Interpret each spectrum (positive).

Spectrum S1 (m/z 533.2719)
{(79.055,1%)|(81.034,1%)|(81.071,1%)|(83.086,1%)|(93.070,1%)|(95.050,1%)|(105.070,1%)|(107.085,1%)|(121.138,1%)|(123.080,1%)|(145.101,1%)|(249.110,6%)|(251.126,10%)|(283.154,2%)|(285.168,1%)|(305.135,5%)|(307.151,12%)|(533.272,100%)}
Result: C27H42NaO9+; most likely C27H42O9 as [M+Na]+. No structure assigned. Elutes at 301 s.
Fragment ions: 79.055 C6H7+; 81.034 C5H5O+; 81.071 C6H9+; 83.086 C6H11+; 93.070 C7H9+; 95.050 C6H7O+; 105.070 C8H9+; 107.085 C8H11+; 123.080 C8H11O+; 145.101 C11H13+; 249.110 C12H18NaO4+; 251.126 C12H20NaO4+; 283.154 C15H23O5+; 285.168 C13H26NaO5+; 533.272 C27H42NaO9+ (precursor)

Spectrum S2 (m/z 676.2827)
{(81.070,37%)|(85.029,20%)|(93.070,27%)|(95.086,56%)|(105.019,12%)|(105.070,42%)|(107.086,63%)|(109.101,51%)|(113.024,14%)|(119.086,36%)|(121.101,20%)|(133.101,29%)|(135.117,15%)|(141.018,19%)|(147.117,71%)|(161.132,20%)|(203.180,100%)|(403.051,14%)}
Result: C30H46NO16+; most likely C30H42O16 as [M+NH4]+. No structure assigned. Elutes at 295 s.
Fragment ions: 81.070 C6H9+; 85.029 C4H5O2+; 93.070 C7H9+; 95.086 C7H11+; 105.019 C3H5O4+; 105.070 C8H9+; 107.086 C8H11+; 109.101 C8H13+; 113.024 C5H5O3+; 119.086 C9H11+; 121.101 C9H13+; 133.101 C10H13+; 135.117 C10H15+; 141.018 C6H5O4+; 147.117 C11H15+; 161.132 C12H17+; 203.180 C15H23+; 403.051 C15H15O13+

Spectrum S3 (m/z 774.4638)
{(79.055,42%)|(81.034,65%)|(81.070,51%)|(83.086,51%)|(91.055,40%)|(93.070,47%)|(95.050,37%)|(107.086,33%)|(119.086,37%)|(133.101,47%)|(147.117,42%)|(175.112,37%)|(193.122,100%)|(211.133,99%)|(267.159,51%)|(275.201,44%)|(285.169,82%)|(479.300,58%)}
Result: C39H68NO14+; most likely C39H64O14 as [M+NH4]+. No structure assigned. Elutes at 297 s.
Fragment ions: 79.055 C6H7+; 81.034 C5H5O+; 81.070 C6H9+; 83.086 C6H11+; 91.055 C7H7+; 93.070 C7H9+; 95.050 C6H7O+; 107.086 C8H11+; 119.086 C9H11+; 133.101 C10H13+; 147.117 C11H15+; 175.112 C12H15O+; 193.122 C12H17O2+; 211.133 C12H19O3+; 267.159 C15H23O4+; 275.201 C18H27O2+; 285.169 C15H25O5+; 479.300 C27H43O7+

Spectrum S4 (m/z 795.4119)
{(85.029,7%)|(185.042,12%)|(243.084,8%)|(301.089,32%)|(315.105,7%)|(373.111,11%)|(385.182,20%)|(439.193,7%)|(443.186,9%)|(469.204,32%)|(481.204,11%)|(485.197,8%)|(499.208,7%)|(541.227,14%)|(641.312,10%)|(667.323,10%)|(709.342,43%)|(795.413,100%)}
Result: By mass alone: 85.029 C4H5O2+. Elutes at 304 s.

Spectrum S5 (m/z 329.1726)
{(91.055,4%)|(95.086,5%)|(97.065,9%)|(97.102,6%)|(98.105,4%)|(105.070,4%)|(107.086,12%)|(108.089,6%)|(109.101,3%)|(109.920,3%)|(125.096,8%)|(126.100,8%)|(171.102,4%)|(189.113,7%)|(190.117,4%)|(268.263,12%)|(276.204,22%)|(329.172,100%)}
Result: By mass alone: 171.102 C9H15O3+, 125.096 C8H13O+, 109.101 C8H13+, 107.086 C8H11+, 105.070 C8H9+, 97.102 C7H13+, 97.065 C6H9O+, 95.086 C7H11+, 91.055 C7H7+. Possible markers: 91.055 (benzyl or tropylium). Elutes at 298 s.

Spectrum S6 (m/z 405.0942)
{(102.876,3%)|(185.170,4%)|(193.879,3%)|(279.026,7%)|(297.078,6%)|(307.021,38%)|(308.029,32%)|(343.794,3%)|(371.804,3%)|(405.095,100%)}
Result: Ion formula probably C21H18NaO7+. This scan alone may not settle the call. Elutes at 305 s.

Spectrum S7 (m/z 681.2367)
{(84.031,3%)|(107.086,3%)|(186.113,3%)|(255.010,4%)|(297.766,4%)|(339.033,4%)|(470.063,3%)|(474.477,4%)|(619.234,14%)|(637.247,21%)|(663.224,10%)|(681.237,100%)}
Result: Ion formula probably C30H42NaO16+. This scan alone may not settle the call. Elutes at 295 s.

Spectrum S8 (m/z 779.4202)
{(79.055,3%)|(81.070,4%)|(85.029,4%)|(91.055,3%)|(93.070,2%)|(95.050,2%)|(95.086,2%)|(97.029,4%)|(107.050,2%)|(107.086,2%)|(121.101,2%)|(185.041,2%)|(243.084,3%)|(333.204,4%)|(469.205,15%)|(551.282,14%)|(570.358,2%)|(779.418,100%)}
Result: Ion formula probably C39H64NaO14+. Elutes at 297 s.
Fragment ions: 79.055 C6H7+; 81.070 C6H9+; 85.029 C4H5O2+; 91.055 C7H7+; 93.070 C7H9+; 95.050 C6H7O+; 95.086 C7H11+; 97.029 C5H5O2+; 107.050 C7H7O+; 107.086 C8H11+; 121.101 C9H13+; 243.084 C9H16NaO6+; 333.204 C18H30NaO4+; 469.205 C21H34NaO10+; 551.282 C27H44NaO10+; 779.418 C39H64NaO14+ (precursor)

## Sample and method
Organism: Stachytarpheta cayennensis
Acquired on: Q Exactive
Extract: methanol-water (4:1)
Method: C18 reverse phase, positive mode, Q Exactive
Latitude and longitude as deposited: 21.62 N, 158.02 W
Material: plant
Project: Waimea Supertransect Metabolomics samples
